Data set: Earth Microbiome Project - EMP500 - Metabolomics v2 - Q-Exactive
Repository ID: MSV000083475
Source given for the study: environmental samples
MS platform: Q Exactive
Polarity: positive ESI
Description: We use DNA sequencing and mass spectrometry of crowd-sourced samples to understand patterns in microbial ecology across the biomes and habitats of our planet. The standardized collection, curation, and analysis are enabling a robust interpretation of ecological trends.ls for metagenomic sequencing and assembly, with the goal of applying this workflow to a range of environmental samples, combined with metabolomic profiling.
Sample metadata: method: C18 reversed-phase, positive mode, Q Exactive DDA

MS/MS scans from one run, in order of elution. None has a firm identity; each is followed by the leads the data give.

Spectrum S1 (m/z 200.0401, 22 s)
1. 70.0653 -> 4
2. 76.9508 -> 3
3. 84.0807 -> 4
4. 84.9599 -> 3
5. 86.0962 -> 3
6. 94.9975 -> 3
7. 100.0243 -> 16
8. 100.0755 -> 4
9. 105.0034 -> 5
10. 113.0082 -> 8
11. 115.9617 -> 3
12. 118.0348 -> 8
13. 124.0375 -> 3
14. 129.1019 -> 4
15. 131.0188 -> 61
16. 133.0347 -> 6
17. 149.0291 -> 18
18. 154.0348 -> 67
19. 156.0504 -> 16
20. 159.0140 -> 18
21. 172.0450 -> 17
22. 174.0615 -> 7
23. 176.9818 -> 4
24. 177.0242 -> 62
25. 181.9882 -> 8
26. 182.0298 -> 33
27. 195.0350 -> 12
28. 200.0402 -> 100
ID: Mass differences fit H2O to 182.0298, CO to 172.0450, CO2 to 156.0504, CH2O2 to 154.0348. No formula scored well. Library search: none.

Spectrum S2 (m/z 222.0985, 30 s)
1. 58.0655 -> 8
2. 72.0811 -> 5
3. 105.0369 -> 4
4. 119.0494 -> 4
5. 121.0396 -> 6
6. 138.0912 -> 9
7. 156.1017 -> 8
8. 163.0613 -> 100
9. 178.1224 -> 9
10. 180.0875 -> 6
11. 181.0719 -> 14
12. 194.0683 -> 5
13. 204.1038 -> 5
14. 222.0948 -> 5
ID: Best ion formula, uncertain: C9H12N5O2+. Estimated probability 0.56.
Peak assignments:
181.0719 = C7H9N4O2+ loss of C2H3N
180.0875 = C7H10N5O+ loss of C2H2O
163.0613 = C7H7N4O+ loss of C2H5NO
121.0396 = C6H5N2O+
58.0655 = C3H8N+

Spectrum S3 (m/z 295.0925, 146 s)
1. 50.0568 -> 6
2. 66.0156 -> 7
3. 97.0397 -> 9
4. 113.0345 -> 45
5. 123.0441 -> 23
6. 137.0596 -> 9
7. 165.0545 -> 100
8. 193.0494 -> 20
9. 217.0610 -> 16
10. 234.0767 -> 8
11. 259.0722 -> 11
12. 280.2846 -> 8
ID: Mass differences fit 2 H2O to 259.0722. Tentative formulas, best first: C13H15N2O6+ 0.90. If right, neutral C13H14N2O6, [M+H]+. If C13H15N2O6+: assigned ions: 259.0722 C13H11N2O4+, 234.0767 C12H12NO4+, 217.0610 C11H9N2O3+, 193.0494 C10H9O4+, 165.0545 C9H9O3+, 137.0596 C8H9O2+, 123.0441 C7H7O2+, 113.0345 C4H5N2O2+, 97.0397 C4H5N2O+. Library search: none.

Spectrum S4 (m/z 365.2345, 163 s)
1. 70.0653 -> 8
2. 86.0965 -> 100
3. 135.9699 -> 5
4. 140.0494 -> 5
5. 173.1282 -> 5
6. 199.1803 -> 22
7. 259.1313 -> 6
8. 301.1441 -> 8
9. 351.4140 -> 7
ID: Low-mass fragments fit 86.0965 C5H12N+, 70.0653 C4H8N+. Commonly read as 86.0965 (leucine or isoleucine immonium), though other structures fit. Tentative formulas, best first: C21H34ClN2O+ 0.09. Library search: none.

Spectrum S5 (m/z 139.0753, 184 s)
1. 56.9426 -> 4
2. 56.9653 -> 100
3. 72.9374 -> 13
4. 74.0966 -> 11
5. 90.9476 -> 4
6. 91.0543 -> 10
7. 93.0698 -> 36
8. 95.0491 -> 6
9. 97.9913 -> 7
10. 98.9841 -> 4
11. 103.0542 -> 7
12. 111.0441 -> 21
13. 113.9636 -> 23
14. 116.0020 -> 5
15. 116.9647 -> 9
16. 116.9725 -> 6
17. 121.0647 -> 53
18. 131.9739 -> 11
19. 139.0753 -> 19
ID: Best ion formula, uncertain: C8H11O2+. Some main peaks are unassigned, so the spectrum may be mixed.

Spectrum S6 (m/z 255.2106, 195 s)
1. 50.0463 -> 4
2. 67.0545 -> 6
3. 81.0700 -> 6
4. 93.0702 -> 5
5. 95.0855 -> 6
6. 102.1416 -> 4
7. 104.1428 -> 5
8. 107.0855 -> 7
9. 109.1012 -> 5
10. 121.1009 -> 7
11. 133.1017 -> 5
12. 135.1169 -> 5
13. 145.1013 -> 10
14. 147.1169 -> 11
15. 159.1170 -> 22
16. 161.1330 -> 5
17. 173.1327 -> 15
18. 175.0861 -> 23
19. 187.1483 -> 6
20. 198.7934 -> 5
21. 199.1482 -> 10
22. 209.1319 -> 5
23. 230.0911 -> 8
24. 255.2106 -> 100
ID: Composition C19H27+; not identified further. Likely class: Steroids and steroid derivatives. Estimated probability 1.00.
Peak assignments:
255.2106 = precursor
199.1482 = C15H19+ loss of C4H8
187.1483 = C14H19+ loss of C5H8
173.1327 = C13H17+ loss of C6H10
161.1330 = C12H17+ loss of C7H10
159.1170 = C12H15+ loss of C7H12
147.1169 = C11H15+
145.1013 = C11H13+
135.1169 = C10H15+
133.1017 = C10H13+
121.1009 = C9H13+
109.1012 = C8H13+
107.0855 = C8H11+
95.0855 = C7H11+
93.0702 = C7H9+
81.0700 = C6H9+
67.0545 = C5H7+

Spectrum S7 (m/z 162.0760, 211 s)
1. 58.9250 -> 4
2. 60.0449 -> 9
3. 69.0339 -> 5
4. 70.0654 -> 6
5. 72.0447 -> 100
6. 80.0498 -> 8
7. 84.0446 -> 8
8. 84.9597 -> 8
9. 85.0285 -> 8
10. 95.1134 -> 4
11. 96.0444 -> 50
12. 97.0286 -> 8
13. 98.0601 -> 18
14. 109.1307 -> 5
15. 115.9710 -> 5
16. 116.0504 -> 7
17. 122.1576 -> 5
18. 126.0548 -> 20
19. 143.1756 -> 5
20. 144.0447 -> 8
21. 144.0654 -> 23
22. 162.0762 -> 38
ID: Composition C6H12NO4+; not identified further. Likely class: Organooxygen compounds. Estimated probability 0.99.
Possible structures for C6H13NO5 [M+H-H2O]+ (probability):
Glucosamine, NC1C(O)OC(CO)C(O)C1O (0.30)
2-amino-3,4,5,6-tetrahydroxyhexanal, NC(C=O)C(O)C(O)C(O)CO (0.09)
none of these (0.61)
Peak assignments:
162.0762 = precursor
144.0654 = C6H10NO3+ loss of H2O
126.0548 = C6H8NO2+ loss of 2 H2O
98.0601 = C5H8NO+ loss of CH2O2 + H2O
97.0286 = C5H5O2+ loss of CH7NO2
96.0444 = C5H6NO+ loss of CH6O3
85.0285 = C4H5O2+ loss of C2H7NO2
84.0446 = C4H6NO+ loss of C2H6O3
80.0498 = C5H6N+ loss of CH6O4
72.0447 = C3H6NO+ loss of C3H6O3
70.0654 = C4H8N+ loss of C2H4O4
69.0339 = C4H5O+ loss of C2H7NO3
60.0449 = C2H6NO+

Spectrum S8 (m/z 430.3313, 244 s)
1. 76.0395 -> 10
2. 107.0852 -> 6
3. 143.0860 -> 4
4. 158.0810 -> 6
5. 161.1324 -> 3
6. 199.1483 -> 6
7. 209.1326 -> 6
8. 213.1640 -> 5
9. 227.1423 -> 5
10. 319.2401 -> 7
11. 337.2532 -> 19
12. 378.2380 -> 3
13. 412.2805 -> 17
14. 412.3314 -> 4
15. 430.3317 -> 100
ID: Best ion formula, uncertain: C27H44NO3+. Estimated probability 0.87.
Peak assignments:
430.3317 = precursor
337.2532 = C24H33O+ loss of C3H11NO2
227.1423 = C16H19O+
213.1640 = C16H21+
209.1326 = C16H17+
199.1483 = C15H19+
161.1324 = C12H17+
158.0810 = C7H12NO3+
143.0860 = C11H11+
107.0852 = C8H11+
76.0395 = C2H6NO2+

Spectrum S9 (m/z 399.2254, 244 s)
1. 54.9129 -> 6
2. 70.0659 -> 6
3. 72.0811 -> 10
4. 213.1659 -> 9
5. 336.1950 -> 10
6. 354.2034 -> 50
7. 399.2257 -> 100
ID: Best ion formula, uncertain: C21H32N2NaO4+. Estimated probability 0.66.
Peak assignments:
399.2257 = precursor
354.2034 = C20H29NNaO3+ loss of CH3NO
72.0811 = C4H10N+
70.0659 = C4H8N+

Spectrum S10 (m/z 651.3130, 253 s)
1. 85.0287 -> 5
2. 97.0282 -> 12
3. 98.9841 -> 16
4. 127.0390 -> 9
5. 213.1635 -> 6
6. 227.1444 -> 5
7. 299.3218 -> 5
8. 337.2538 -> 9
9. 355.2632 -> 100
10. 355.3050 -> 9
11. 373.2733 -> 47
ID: Best ion formula, uncertain: C30H52O13P+. Estimated probability 0.59.
Peak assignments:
373.2733 = C24H37O3+
355.2632 = C24H35O2+
213.1635 = C16H21+
127.0390 = C6H7O3+
98.9841 = H4O4P+
97.0282 = C5H5O2+
85.0287 = C4H5O2+

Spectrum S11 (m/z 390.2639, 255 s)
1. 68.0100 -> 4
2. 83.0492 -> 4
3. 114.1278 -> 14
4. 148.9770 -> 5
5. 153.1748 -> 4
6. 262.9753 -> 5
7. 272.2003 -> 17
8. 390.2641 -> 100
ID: C23H36NO4+; most likely C23H35NO4 as [M+H]+. No structure assigned. Estimated probability 0.70.
Peak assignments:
390.2641 = precursor
272.2003 = C18H26NO+
114.1278 = C7H16N+
83.0492 = C5H7O+

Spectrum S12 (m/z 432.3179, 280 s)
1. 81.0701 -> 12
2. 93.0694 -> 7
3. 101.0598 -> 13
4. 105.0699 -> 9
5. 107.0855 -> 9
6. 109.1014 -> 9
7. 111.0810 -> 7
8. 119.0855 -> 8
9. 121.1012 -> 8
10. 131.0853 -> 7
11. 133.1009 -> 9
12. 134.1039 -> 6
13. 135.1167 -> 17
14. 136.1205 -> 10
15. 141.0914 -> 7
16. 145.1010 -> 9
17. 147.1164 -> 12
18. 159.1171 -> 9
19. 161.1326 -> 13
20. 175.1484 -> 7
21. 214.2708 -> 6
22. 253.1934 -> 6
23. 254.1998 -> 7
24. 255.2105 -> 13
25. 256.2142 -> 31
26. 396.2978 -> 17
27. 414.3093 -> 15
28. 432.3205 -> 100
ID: Best ion formula, uncertain: C27H43O4+. What was isolated is the M+1 isotope of that ion. Estimated probability 0.85.

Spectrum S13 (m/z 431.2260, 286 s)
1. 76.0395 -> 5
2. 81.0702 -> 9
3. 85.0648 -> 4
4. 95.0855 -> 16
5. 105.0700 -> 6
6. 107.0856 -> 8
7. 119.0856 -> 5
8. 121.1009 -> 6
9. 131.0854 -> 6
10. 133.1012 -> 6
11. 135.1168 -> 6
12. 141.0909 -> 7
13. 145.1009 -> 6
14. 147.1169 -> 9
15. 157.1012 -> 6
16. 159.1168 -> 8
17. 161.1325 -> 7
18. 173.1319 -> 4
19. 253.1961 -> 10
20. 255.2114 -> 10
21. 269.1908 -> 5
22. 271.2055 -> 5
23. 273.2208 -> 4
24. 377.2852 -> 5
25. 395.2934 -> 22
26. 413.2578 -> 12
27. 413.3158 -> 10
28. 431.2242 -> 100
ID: Low-mass fragments fit 173.1319 C13H17+, 161.1325 C12H17+, 159.1168 C12H15+, 157.1012 C12H13+, 147.1169 C11H15+, 145.1009 C11H13+, 141.0909 C8H13O2+, 135.1168 C10H15+, 133.1012 C10H13+, 131.0854 C10H11+, 121.1009 C9H13+, 119.0856 C9H11+, 107.0856 C8H11+, 105.0700 C8H9+, 95.0855 C7H11+, 85.0648 C5H9O+, 81.0702 C6H9+, 76.0395 C2H6NO2+. No formula scored well. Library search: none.

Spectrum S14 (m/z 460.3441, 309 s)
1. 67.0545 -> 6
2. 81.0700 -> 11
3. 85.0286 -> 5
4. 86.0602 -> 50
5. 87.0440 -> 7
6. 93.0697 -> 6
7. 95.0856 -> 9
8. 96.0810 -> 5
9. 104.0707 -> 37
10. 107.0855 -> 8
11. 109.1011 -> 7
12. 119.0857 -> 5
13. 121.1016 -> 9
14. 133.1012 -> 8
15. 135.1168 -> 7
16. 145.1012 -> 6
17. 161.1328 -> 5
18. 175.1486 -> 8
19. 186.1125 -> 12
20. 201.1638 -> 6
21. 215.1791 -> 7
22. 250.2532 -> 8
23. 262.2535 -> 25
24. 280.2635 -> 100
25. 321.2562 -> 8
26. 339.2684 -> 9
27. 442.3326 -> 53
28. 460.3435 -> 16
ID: Mass differences fit H2O to 442.3326. Low-mass fragments fit 145.1012 C11H13+, 135.1168 C10H15+, 133.1012 C10H13+, 121.1016 C9H13+, 109.1011 C8H13+, 107.0855 C8H11+, 104.0707 C4H10NO2+, 96.0810 C6H10N+, 95.0856 C7H11+, 93.0697 C7H9+, 87.0440 C4H7O2+, 86.0602 C4H8NO+, 85.0286 C4H5O2+, 81.0700 C6H9+, 67.0545 C5H7+. No formula scored well. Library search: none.

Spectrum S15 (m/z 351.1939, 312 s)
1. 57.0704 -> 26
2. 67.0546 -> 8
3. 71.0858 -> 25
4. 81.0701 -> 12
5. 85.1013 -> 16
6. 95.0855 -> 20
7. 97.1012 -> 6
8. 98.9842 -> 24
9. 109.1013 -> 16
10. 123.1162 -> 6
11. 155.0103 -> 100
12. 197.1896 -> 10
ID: Tentatively the lipid LPA 13:0 (C16H33O7P, [M+H-H2O]+). Estimated probability 0.52.
Peak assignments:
197.1896 = C13H25O+
155.0103 = C3H8O5P+
123.1162 = C9H15+
109.1013 = C8H13+
98.9842 = H4O4P+
97.1012 = C7H13+
95.0855 = C7H11+
85.1013 = C6H13+
81.0701 = C6H9+
71.0858 = C5H11+
67.0546 = C5H7+
57.0704 = C4H9+

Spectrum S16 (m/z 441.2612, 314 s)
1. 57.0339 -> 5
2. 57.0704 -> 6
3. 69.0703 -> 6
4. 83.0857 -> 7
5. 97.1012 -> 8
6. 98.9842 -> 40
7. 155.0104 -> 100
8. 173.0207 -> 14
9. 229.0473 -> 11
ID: Tentatively the lipid LPG O-14:1 (C20H41O8P, [M+H]+). Estimated probability 0.64.
Peak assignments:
229.0473 = C6H14O7P+
173.0207 = C3H10O6P+
155.0104 = C3H8O5P+
98.9842 = H4O4P+
97.1012 = C7H13+
83.0857 = C6H11+
69.0703 = C5H9+
57.0704 = C4H9+
57.0339 = C3H5O+

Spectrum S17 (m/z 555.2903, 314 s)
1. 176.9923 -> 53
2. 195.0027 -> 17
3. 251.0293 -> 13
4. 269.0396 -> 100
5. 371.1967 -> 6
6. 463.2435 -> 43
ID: No formula scored well. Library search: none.

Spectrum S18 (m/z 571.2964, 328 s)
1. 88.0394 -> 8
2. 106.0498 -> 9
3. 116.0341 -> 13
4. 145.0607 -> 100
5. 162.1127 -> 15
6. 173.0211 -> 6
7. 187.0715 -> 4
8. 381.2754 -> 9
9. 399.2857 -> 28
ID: Best ion formula, uncertain: C24H48N2O11P+. Likely class: Carboxylic acids and derivatives. Estimated probability 0.66.
Peak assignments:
187.0715 = C7H11N2O4+
173.0211 = C3H10O6P+
162.1127 = C7H16NO3+
145.0607 = C5H9N2O3+
116.0341 = C4H6NO3+
106.0498 = C3H8NO3+
88.0394 = C3H6NO2+

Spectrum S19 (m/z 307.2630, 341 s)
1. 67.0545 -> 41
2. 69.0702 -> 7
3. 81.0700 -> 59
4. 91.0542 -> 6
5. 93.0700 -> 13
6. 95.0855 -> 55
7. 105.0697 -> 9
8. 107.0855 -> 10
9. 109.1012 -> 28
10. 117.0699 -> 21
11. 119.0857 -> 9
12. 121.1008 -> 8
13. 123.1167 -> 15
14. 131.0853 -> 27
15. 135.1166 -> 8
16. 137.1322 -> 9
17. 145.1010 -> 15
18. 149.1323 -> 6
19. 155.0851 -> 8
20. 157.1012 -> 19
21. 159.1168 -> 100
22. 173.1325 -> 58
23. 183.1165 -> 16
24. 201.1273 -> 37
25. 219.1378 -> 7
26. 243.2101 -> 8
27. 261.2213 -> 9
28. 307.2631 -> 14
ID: C20H35O2+; most likely C20H34O2 as [M+H]+. No structure assigned. Likely class: Fatty Acyls. Estimated probability 0.91.
Peak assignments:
307.2631 = precursor
261.2213 = C18H29O+ loss of C2H6O
243.2101 = C18H27+ loss of C2H8O2
159.1168 = C12H15+
157.1012 = C12H13+
149.1323 = C11H17+
145.1010 = C11H13+
137.1322 = C10H17+
135.1166 = C10H15+
131.0853 = C10H11+
123.1167 = C9H15+
121.1008 = C9H13+
119.0857 = C9H11+
117.0699 = C9H9+
109.1012 = C8H13+
107.0855 = C8H11+
105.0697 = C8H9+
95.0855 = C7H11+
93.0700 = C7H9+
91.0542 = C7H7+
81.0700 = C6H9+
69.0702 = C5H9+
67.0545 = C5H7+
